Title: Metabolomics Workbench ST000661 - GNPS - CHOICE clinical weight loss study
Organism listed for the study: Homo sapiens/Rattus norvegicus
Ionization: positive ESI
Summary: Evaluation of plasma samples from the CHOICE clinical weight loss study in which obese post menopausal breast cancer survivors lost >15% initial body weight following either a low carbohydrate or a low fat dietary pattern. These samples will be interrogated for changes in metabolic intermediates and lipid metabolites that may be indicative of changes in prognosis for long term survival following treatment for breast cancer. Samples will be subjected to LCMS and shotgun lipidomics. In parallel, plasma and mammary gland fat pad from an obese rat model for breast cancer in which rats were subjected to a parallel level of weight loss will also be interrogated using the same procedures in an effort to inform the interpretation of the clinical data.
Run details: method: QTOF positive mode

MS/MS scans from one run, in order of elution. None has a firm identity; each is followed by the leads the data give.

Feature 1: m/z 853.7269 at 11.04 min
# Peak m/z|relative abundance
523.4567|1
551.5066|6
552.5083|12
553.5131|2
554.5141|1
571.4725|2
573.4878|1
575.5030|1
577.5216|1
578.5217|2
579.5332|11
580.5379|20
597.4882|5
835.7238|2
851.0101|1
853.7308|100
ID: Ion formula probably C53H98NaO6+. This spectrum alone may not be enough to confirm it.

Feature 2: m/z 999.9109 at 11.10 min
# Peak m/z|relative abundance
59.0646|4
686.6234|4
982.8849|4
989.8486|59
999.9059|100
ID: Ion formula probably C63H119N2O6+. Another ion of the same compound would help confirm this.

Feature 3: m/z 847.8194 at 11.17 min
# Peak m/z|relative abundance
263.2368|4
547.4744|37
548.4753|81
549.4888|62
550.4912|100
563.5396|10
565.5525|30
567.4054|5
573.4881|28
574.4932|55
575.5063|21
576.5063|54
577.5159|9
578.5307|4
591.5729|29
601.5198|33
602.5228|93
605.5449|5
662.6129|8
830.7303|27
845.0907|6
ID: Ion formula probably C55H107O5+. Another ion of the same compound would help confirm this.
